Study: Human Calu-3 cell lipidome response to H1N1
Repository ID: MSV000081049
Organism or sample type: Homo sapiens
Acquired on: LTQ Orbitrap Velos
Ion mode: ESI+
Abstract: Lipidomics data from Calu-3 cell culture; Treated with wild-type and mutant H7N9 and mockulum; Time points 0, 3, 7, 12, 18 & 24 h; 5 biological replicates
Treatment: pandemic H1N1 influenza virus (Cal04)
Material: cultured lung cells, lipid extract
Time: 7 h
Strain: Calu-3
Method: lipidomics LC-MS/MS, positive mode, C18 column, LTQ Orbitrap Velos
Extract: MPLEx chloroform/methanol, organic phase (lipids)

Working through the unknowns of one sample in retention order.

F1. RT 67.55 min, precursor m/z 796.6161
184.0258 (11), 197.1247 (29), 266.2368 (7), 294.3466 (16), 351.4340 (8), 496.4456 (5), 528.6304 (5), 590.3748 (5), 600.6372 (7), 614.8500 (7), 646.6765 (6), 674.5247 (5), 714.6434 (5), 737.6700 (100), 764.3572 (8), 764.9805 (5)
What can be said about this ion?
Best ion formula, uncertain: C44H88NNaO7P+. This ion alone may not settle the call.

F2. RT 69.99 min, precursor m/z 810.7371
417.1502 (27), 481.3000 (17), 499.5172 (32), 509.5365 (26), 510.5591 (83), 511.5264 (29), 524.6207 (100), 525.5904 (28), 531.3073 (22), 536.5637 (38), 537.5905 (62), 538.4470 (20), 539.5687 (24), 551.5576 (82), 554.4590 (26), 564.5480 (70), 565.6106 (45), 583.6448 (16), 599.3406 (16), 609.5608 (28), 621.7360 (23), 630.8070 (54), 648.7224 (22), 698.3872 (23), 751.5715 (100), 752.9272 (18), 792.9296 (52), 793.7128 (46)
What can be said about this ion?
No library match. Formula: undetermined. Mass differences fit NH3 to 793.7128.

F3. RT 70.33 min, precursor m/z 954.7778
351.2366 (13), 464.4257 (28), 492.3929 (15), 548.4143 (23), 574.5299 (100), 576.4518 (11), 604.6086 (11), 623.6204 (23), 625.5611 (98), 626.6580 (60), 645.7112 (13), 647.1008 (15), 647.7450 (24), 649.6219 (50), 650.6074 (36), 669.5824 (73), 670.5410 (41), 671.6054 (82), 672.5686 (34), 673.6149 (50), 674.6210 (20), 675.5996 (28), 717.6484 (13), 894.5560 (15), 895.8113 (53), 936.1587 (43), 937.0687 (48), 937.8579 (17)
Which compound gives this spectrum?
Best ion formula, uncertain: C57H105NNaO8+. This ion alone may not settle the call. (p = 0.66).
Annotated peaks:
351.2366 C17H35O7+
464.4257 C33H54N+
492.3929 C32H53NaO2+•
548.4143 C29H58NO8+
647.7450 C46H95+
673.6149 C44H81O4+

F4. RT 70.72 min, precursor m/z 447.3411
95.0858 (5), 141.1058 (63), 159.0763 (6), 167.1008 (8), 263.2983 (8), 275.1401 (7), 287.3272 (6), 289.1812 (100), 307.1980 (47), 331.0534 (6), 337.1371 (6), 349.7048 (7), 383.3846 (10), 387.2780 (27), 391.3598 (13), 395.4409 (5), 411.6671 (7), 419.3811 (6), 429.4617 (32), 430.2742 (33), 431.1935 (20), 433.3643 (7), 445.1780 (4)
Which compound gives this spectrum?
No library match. Formula: undetermined. By mass alone: 159.0763 C6H11N2O3+, 95.0858 C7H11+.

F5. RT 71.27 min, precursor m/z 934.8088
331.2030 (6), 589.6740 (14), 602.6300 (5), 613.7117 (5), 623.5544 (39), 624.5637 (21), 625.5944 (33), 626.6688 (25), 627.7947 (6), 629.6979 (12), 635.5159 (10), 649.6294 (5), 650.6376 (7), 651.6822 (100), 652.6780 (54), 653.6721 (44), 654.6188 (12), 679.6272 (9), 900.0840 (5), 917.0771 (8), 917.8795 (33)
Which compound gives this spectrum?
Best ion formula, uncertain: C57H108NO8+. (p = 0.55).
Annotated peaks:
625.5944 C43H77O2+
629.6979 C45H89+
651.6822 C47H87+
652.6780 C46H86N+
654.6188 C44H80NO2+
679.6272 C43H83O5+

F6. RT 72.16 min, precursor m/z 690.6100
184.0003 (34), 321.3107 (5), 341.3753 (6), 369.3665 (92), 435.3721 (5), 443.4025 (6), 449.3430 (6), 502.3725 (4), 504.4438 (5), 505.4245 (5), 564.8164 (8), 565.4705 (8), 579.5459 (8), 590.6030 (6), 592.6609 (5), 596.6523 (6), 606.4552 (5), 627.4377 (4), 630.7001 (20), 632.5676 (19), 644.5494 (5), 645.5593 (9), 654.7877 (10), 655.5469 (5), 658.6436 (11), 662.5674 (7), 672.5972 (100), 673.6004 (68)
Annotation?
Reads as inorganic or metal-containing ion. (p = 0.65)

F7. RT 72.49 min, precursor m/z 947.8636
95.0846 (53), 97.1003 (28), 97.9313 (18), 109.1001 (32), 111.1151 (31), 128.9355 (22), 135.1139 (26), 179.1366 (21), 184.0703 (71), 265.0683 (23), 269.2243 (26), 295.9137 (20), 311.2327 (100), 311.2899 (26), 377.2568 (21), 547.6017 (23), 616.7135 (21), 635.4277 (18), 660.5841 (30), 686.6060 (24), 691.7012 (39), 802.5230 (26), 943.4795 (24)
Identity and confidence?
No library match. Formula: undetermined. By mass alone: 97.1003 C7H13+, 95.0846 C7H11+.

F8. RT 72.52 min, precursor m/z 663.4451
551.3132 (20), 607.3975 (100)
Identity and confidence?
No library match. Candidate ion formulas, none certain: C38H63O9+ 0.14; C36H64NaO9+ 0.11.

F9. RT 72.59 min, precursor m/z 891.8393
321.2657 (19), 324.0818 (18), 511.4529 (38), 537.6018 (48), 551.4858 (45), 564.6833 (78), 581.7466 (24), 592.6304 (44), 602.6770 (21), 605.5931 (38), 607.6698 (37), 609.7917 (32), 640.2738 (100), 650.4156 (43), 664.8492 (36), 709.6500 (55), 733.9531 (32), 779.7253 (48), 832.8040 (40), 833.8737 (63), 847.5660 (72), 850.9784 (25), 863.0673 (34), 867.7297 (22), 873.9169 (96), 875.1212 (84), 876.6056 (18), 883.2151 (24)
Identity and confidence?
Best ion formula, uncertain: C57H111O6+.

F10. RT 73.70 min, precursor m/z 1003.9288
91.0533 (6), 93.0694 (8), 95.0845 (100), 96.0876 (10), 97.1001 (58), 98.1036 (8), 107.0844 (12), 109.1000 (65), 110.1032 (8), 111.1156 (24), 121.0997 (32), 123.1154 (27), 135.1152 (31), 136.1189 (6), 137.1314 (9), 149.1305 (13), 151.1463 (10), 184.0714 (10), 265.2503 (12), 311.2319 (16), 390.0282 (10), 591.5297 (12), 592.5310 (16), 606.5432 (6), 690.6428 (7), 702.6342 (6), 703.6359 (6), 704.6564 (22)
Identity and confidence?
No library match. Formula: undetermined. By mass alone: 93.0694 C7H9+, 91.0533 C7H7+.

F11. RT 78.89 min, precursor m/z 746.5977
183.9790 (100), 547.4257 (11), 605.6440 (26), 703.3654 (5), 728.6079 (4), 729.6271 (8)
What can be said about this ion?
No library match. Candidate ion formulas, none certain: C42H86NO5P2+ 0.08.

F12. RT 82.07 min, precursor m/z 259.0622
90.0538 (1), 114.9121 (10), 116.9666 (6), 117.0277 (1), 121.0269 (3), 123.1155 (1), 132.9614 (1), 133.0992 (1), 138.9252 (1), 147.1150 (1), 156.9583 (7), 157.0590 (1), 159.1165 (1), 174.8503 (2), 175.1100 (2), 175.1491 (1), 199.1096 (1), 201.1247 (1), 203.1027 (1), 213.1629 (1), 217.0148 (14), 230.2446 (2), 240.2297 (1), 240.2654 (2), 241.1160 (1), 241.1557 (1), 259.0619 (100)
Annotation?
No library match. Formula: undetermined. Mass differences fit C3H6 to 217.0148.

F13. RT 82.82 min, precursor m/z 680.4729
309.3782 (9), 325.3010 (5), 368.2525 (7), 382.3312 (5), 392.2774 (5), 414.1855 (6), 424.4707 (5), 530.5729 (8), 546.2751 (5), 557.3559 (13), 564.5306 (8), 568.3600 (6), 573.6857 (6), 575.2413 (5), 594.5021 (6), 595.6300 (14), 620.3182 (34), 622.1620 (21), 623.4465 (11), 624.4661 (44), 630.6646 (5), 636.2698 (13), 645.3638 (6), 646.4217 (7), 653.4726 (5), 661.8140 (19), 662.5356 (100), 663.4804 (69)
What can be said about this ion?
Best ion formula, uncertain: C38H66NO9+. Much of the strong signal is not assigned to this ion.
